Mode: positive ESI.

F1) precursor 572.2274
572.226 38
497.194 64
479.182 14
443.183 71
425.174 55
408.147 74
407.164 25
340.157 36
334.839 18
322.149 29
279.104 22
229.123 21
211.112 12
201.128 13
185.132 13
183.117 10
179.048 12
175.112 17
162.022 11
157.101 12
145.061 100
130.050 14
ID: Ion formula probably C25H38N3O10S+. Likely class: Carboxylic acids and derivatives. Estimated probability 0.60. Eluted at 213 s.
Fragment ions: 572.226 = C25H38N3O10S+ (precursor) | 497.194 = C23H33N2O8S+ (C2H5NO2 lost) | 479.182 = C20H33NO10S+• | 425.174 = C20H29N2O6S+ | 408.147 = C20H26NO6S+ | 407.164 = C20H27N2O5S+ | 340.157 = C17H26NO4S+ | 229.123 = C15H17O2+ | 201.128 = C14H17O+ | 185.132 = C14H17+ | 183.117 = C14H15+ | 179.048 = C5H11N2O3S+ | 175.112 = C12H15O+ | 162.022 = C5H8NO3S+ | 157.101 = C12H13+ | 145.061 = C5H9N2O3+ | 130.050 = C5H8NO3+

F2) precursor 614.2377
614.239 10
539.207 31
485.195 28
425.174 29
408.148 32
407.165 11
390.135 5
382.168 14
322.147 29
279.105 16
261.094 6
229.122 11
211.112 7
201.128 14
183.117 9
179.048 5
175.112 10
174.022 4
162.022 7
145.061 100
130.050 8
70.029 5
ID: Neutral losses: C2H5NO2 to 539.207, C5H7NO3 to 485.195. Fragments with one fitting formula: 145.061 C5H9N2O3+, 130.050 C5H8NO3+. Ranked ion formulas (unconfirmed): C27H40N3O11S+, score 0.17. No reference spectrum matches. Eluted at 257 s.

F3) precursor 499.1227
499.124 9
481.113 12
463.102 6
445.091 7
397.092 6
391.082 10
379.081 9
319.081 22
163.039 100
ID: [M+H-H2O]+ of C25H24O12; a weak lead is Cynarin, O=C(C=Cc1ccc(O)c(O)c1)OC1CC(OC(=O)C=Cc2ccc(O)c(O)c2)(C(=O)O)CC(O)C1O or something close to it. Estimated probability 0.51. Eluted at 263 s.
Fragment ions: 499.124 = C25H23O11+ (precursor) | 481.113 = C25H21O10+ (H2O lost) | 463.102 = C25H19O9+ (2 H2O lost) | 445.091 = C25H17O8+ (3 H2O lost) | 397.092 = C21H17O8+ | 391.082 = C22H15O7+ | 379.081 = C21H15O7+ | 319.081 = C16H15O7+ | 163.039 = C9H7O3+

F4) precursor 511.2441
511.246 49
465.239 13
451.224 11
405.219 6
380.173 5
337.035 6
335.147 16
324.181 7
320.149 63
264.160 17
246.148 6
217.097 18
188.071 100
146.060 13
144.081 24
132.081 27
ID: Ion formula probably C28H35N2O7+. Estimated probability 0.84. Eluted at 305 s.
Fragment ions: 511.246 = C28H35N2O7+ (precursor) | 465.239 = C27H33N2O5+ (CH2O2 lost) | 451.224 = C26H31N2O5+ (C2H4O2 lost) | 405.219 = C25H29N2O3+ | 324.181 = C17H26NO5+ | 320.149 = C17H22NO5+ | 264.160 = C15H22NO3+ | 246.148 = C15H20NO2+ | 217.097 = C12H13N2O2+ | 188.071 = C11H10NO2+ | 146.060 = C9H8NO+ | 144.081 = C10H10N+ | 132.081 = C9H10N+

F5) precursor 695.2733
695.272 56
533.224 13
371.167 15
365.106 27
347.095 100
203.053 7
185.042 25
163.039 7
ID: Ion formula probably C28H48NaO18+. Estimated probability 0.69. Eluted at 325 s.
Fragment ions: 695.272 = C28H48NaO18+ (precursor) | 371.167 = C16H28NaO8+ | 365.106 = C12H22NaO11+ | 347.095 = C12H20NaO10+ | 203.053 = C6H12NaO6+ | 185.042 = C6H10NaO5+ | 163.039 = C9H7O3+

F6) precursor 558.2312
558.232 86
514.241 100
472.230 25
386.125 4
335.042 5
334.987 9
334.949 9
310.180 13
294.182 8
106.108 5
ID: Neutral losses: CO2 to 514.241, C3H2O3 to 472.230. No formula scored well. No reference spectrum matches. Eluted at 370 s.

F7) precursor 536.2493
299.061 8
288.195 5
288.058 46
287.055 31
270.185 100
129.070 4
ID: Ranked ion formulas (unconfirmed): C27H38NO10+, score 0.79. Assuming C27H38NO10+: assigned ions: 288.195 C18H26NO2+, 287.055 C15H11O6+, 270.185 C18H24NO+, 129.070 C10H9+. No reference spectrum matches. Eluted at 371 s.

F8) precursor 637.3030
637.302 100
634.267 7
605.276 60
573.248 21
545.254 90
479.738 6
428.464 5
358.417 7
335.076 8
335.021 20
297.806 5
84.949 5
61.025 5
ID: Likely formula C37H40N4O6 ([M+H]+, ion C37H41N4O6+). Likely class: Tetrapyrroles and derivatives. Estimated probability 0.74. Eluted at 434 s.
Fragment ions: 637.302 = C37H41N4O6+ (precursor) | 605.276 = C36H37N4O5+ (CH4O lost) | 573.248 = C35H33N4O4+ (C2H8O2 lost) | 545.254 = C34H33N4O3+ (C3H8O3 lost)
Chance of each structure for C37H40N4O6 [M+H]+: C=Cc1c2[nH]c(c1C)C=C1NC(=C3c4[nH]c(c(C)c4C(=O)C3C(=O)OC)C=c3[nH]c(c(C=O)c3CC)=C2)C(CCC(=O)OCC)C1C, p=0.08 | C=Cc1c(C)c2cc3nc(c(CC(=O)OC)c4nc(cc5[nH]c(cc1[nH]2)c(C)c5CC)C(C)=C4C(=O)OC)C(CCC(=O)OC)=C3C (in silico), p=0.08 | not listed, p=0.84

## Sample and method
Organism: Chrysanthemum
MS platform: Orbitrap Fusion
Setting: botanical garden, adult live plants
Material: flower
Dataset: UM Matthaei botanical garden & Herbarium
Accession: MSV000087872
